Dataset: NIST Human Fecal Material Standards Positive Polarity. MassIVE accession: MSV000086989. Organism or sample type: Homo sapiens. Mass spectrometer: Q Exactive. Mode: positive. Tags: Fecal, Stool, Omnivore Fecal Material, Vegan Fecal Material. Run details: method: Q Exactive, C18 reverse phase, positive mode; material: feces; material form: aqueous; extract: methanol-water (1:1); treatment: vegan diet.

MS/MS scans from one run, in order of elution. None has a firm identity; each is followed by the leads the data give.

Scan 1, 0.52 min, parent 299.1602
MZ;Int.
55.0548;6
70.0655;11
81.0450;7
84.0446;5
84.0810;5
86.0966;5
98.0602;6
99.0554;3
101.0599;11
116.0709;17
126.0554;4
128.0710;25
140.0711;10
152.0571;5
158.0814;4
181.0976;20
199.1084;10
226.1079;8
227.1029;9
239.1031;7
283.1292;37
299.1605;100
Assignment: Best ion formula, uncertain: C14H23N2O5+. This scan alone may not settle the call.
Annotated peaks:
- 55.0548: C4H7+
- 70.0655: C4H8N+
- 81.0450: C4H5N2+
- 84.0446: C4H6NO+
- 84.0810: C5H10N+
- 86.0966: C5H12N+
- 98.0602: C5H8NO+
- 99.0554: C4H7N2O+
- 101.0599: C5H9O2+
- 116.0709: C5H10NO2+
- 126.0554: C6H8NO2+
- 128.0710: C6H10NO2+
- 140.0711: C7H10NO2+
- 158.0814: C7H12NO3+
- 181.0976: C9H13N2O2+
- 199.1084: C9H15N2O3+
- 226.1079: C11H16NO4+
- 227.1029: C10H15N2O4+
- 239.1031: C11H15N2O4+
- 283.1292: C13H19N2O5+
- 299.1605: C14H23N2O5+ precursor

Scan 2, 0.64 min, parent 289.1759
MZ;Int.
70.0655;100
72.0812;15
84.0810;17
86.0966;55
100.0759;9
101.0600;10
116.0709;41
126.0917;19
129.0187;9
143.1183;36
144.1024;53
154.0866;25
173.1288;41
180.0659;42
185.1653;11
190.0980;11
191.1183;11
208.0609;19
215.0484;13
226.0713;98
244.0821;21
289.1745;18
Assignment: Likely formula C13H24N2O5 ([M+H]+, ion C13H25N2O5+). Class: Carboxylic acids and derivatives. This scan alone may not settle the call.
Annotated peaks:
- 70.0655: C4H8N+
- 72.0812: C4H10N+
- 84.0810: C5H10N+
- 86.0966: C5H12N+
- 100.0759: C5H10NO+
- 101.0600: C5H9O2+
- 116.0709: C5H10NO2+
- 126.0917: C7H12NO+
- 129.0187: C5H5O4+
- 143.1183: C7H15N2O+
- 144.1024: C7H14NO2+
- 154.0866: C8H12NO2+
- 173.1288: C8H17N2O2+
- 185.1653: C10H21N2O+
- 191.1183: C11H15N2O+
- 289.1745: C13H25N2O5+ precursor

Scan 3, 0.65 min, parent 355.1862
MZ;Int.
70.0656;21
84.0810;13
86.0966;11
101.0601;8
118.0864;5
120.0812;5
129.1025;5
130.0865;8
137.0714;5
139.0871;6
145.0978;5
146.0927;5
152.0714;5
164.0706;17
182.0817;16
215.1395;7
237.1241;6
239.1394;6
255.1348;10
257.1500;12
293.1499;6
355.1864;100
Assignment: By mass alone: 152.0714 C8H10NO2+, 146.0927 C5H12N3O2+, 145.0978 C6H13N2O2+, 139.0871 C7H11N2O+, 137.0714 C7H9N2O+, 130.0865 C6H12NO2+, 129.1025 C6H13N2O+, 120.0812 C8H10N+, 118.0864 C5H12NO2+, 101.0601 C5H9O2+, 86.0966 C5H12N+, 84.0810 C5H10N+, 70.0656 C4H8N+. Commonly read as 120.0812 (phenylalanine immonium), 86.0966 (leucine or isoleucine immonium), 84.0810 (lysine or pipecolate immonium), though other structures fit. Candidate ion formulas, none certain: C17H27N2O6+, score 0.28.

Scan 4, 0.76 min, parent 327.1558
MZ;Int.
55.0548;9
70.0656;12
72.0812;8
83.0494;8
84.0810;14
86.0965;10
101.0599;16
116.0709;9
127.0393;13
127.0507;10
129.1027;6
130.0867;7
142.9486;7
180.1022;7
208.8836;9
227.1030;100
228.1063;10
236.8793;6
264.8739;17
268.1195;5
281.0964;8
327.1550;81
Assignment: Best ion formula, uncertain: C15H23N2O6+.
Annotated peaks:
- 55.0548: C4H7+
- 70.0656: C4H8N+
- 72.0812: C4H10N+
- 83.0494: C5H7O+
- 84.0810: C5H10N+
- 86.0965: C5H12N+
- 101.0599: C5H9O2+
- 116.0709: C5H10NO2+
- 127.0393: C6H7O3+
- 127.0507: C5H7N2O2+
- 129.1027: C6H13N2O+
- 130.0867: C6H12NO2+
- 180.1022: C10H14NO2+
- 227.1030: C10H15N2O4+
- 268.1195: C13H18NO5+
- 327.1550: C15H23N2O6+ precursor

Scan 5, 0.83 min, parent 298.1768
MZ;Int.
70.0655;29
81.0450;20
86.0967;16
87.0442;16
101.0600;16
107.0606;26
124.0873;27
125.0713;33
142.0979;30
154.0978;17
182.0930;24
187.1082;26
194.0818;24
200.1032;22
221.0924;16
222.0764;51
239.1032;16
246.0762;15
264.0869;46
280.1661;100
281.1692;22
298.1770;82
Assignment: Likely formula C14H23N3O4 ([M+H]+, ion C14H24N3O4+).
Annotated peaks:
- 70.0655: C4H8N+
- 81.0450: C4H5N2+
- 86.0967: C5H12N+
- 87.0442: C4H7O2+
- 101.0600: C5H9O2+
- 107.0606: C6H7N2+
- 124.0873: C6H10N3+
- 125.0713: C6H9N2O+
- 142.0979: C6H12N3O+
- 154.0978: C7H12N3O+
- 182.0930: C8H12N3O2+
- 187.1082: C8H15N2O3+
- 194.0818: C10H12NO3+
- 200.1032: C8H14N3O3+
- 221.0924: C11H13N2O3+
- 239.1032: C11H15N2O4+
- 280.1661: C14H22N3O3+
- 298.1770: C14H24N3O4+ precursor
Chance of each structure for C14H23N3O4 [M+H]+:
- 18% O=C(O)CCCCCCC(=O)NC(CO)Cc1cnc[nH]1 (in silico)
- 82% something else

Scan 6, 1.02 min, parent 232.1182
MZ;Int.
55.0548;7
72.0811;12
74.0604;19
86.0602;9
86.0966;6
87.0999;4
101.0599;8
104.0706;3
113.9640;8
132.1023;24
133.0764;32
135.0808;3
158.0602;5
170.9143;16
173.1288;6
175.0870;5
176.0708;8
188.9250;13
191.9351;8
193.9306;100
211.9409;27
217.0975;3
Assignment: Best ion formula, uncertain: C10H18NO5+. This ion alone may not settle the call. Some main peaks are unassigned, so the spectrum may be mixed.

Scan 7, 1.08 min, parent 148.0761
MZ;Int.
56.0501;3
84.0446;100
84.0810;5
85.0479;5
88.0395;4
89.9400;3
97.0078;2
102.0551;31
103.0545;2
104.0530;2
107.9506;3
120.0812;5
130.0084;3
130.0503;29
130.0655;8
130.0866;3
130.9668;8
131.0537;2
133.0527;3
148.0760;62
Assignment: Likely formula C9H9NO ([M+H]+, ion C9H10NO+).
Annotated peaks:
- 84.0446: C4H6NO+
- 120.0812: C8H10N+
- 130.0655: C9H8N+
- 148.0760: C9H10NO+ precursor

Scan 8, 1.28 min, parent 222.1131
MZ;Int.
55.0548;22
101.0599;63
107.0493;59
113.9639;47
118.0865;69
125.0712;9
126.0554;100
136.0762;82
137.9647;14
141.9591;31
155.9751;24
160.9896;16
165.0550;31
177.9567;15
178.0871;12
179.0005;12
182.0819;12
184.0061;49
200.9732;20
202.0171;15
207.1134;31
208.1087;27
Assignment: Likely formula C12H15NO3 ([M+H]+, ion C12H16NO3+).
Annotated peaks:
- 55.0548: C4H7+
- 101.0599: C5H9O2+
- 107.0493: C7H7O+
- 118.0865: C5H12NO2+
- 126.0554: C6H8NO2+
- 136.0762: C8H10NO+
- 165.0550: C9H9O3+
- 178.0871: C10H12NO2+
- 182.0819: C9H12NO3+

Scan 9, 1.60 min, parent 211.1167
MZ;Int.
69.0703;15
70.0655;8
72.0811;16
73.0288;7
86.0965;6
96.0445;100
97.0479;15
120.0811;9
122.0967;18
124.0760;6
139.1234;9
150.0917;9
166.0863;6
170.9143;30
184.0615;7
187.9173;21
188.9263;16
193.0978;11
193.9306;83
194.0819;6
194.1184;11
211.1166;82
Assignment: Best ion formula, uncertain: C11H16NO3+. What was isolated is the M+1 isotope of that ion.

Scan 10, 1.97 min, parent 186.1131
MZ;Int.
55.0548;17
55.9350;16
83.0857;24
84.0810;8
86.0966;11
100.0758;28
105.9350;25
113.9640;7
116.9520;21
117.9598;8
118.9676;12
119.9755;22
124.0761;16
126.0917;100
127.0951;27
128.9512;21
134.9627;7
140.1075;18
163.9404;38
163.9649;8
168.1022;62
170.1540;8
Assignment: Best ion formula, uncertain: C9H16NO3+. This spectrum alone may not be enough to confirm it.
Annotated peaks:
- 55.0548: C4H7+
- 83.0857: C6H11+
- 84.0810: C5H10N+
- 86.0966: C5H12N+
- 100.0758: C5H10NO+
- 124.0761: C7H10NO+
- 126.0917: C7H12NO+
- 140.1075: C8H14NO+
- 168.1022: C9H14NO2+

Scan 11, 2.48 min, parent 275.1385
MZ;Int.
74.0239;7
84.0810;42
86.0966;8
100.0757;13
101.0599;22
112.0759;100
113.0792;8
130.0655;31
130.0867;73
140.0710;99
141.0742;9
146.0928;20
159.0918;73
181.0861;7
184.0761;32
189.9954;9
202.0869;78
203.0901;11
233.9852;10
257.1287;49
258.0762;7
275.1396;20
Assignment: Precursor loses H2O to 257.1287, C3H9NO2 to 184.0761. Candidate ion formulas, none certain: C15H19N2O3+, score 0.80. Top candidate: [M+H]+ of C15H18N2O3. Under C15H19N2O3+: assigned ions: 257.1287 C15H17N2O2+, 202.0869 C12H12NO2+, 184.0761 C12H10NO+, 181.0861 C10H13O3+, 159.0918 C10H11N2+, 140.0710 C7H10NO2+, 130.0867 C6H12NO2+, 130.0655 C9H8N+, 112.0759 C6H10NO+, 101.0599 C5H9O2+, 100.0757 C5H10NO+, 86.0966 C5H12N+, 84.0810 C5H10N+, 74.0239 C2H4NO2+.

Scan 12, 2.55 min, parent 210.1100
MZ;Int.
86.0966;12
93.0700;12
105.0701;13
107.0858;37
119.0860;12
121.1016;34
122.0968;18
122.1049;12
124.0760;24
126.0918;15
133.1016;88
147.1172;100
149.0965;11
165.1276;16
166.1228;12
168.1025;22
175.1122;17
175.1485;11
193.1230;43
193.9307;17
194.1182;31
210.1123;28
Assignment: Ion formula C9H17NNaO3+; adduct and structure open. This ion alone may not settle the call. Some main peaks are unassigned, so the spectrum may be mixed.

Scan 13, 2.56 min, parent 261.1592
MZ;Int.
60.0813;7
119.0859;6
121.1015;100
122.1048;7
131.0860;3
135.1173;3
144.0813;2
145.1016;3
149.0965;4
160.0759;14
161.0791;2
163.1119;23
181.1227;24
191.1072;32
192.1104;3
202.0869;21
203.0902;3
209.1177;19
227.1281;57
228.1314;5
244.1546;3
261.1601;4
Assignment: Precursor loses C3H9N to 202.0869. By mass alone: 163.1119 C11H15O+, 121.1015 C9H13+, 119.0859 C9H11+, 60.0813 C3H10N+.

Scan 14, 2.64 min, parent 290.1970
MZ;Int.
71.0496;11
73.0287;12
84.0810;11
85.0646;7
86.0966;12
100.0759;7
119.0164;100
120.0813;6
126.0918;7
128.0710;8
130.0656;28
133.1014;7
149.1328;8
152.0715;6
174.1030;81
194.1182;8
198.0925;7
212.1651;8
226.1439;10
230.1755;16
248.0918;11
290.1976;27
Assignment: Best ion formula, uncertain: C14H28NO5+. This scan alone may not settle the call.

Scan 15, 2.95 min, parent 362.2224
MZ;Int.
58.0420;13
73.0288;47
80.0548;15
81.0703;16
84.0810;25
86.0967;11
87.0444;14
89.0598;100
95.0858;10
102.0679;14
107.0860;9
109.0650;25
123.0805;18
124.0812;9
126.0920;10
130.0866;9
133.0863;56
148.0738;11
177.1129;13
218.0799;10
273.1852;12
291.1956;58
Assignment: By mass alone: 133.0863 C6H13O3+, 130.0866 C6H12NO2+, 126.0920 C7H12NO+, 123.0805 C8H11O+, 109.0650 C7H9O+, 107.0860 C8H11+, 95.0858 C7H11+, 89.0598 C4H9O2+, 87.0444 C4H7O2+, 86.0967 C5H12N+, 84.0810 C5H10N+, 81.0703 C6H9+, 73.0288 C3H5O2+. Commonly read as 133.0863 (polyethylene glycol unit), 89.0598 (polyethylene glycol unit), 84.0810 (lysine or pipecolate immonium), though other structures fit.

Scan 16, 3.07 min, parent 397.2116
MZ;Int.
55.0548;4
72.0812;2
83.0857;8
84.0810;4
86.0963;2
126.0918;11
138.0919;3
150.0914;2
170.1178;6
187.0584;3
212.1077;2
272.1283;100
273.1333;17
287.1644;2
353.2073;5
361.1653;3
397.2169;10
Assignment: Best ion formula, uncertain: C23H29N2O4+.
Annotated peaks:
- 83.0857: C6H11+
- 126.0918: C7H12NO+
- 170.1178: C9H16NO2+
- 272.1283: C16H18NO3+
- 397.2169: C23H29N2O4+ precursor

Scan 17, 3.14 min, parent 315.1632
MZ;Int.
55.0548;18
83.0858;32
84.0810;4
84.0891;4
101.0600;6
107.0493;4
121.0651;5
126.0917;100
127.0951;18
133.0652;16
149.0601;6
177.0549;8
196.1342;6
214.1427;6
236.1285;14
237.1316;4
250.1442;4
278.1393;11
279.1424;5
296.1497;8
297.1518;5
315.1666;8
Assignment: By mass alone: 126.0917 C7H12NO+, 121.0651 C8H9O+, 101.0600 C5H9O2+, 83.0858 C6H11+, 55.0548 C4H7+.

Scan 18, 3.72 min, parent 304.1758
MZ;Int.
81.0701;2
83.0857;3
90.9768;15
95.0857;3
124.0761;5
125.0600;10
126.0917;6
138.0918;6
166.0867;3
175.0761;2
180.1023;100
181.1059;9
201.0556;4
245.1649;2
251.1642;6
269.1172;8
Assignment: By mass alone: 138.0918 C8H12NO+, 126.0917 C7H12NO+, 125.0600 C7H9O2+, 124.0761 C7H10NO+.

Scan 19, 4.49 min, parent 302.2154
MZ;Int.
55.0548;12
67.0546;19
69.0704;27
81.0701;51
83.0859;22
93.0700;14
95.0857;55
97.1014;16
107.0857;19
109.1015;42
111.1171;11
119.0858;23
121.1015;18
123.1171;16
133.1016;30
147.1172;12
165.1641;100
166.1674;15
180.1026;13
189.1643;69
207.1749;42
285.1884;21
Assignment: Best ion formula, uncertain: C16H32NO2S+.
Annotated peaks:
- 55.0548: C4H7+
- 67.0546: C5H7+
- 69.0704: C5H9+
- 81.0701: C6H9+
- 83.0859: C6H11+
- 93.0700: C7H9+
- 95.0857: C7H11+
- 97.1014: C7H13+
- 107.0857: C8H11+
- 109.1015: C8H13+
- 111.1171: C8H15+
- 119.0858: C9H11+
- 121.1015: C9H13+
- 123.1171: C9H15+
- 133.1016: C10H13+
- 147.1172: C11H15+
- 165.1641: C12H21+
- 189.1643: C14H21+
- 207.1749: C14H23O+
- 285.1884: C16H29O2S+

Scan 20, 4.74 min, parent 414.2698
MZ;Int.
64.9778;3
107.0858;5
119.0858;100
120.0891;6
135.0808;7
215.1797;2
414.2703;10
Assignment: Best ion formula, uncertain: C24H38NaO4+. What was isolated is the M+1 isotope of that ion.

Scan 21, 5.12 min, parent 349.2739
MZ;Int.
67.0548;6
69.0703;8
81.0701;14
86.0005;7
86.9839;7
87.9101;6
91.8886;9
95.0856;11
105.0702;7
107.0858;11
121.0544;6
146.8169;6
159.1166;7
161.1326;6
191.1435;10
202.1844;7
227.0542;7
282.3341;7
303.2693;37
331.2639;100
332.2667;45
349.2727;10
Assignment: Likely formula C22H36O3 ([M+H]+, ion C22H37O3+).
Annotated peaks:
- 67.0548: C5H7+
- 69.0703: C5H9+
- 81.0701: C6H9+
- 95.0856: C7H11+
- 105.0702: C8H9+
- 107.0858: C8H11+
- 159.1166: C12H15+
- 161.1326: C12H17+
- 191.1435: C13H19O+
- 303.2693: C21H35O+
- 331.2639: C22H35O2+
- 349.2727: C22H37O3+ precursor

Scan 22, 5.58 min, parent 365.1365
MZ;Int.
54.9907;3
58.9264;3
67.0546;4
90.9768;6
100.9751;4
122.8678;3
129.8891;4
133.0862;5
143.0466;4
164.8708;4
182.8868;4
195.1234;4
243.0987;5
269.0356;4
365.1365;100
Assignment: Ion formula C20H22NaO5+; adduct and structure open. This ion alone may not settle the call.
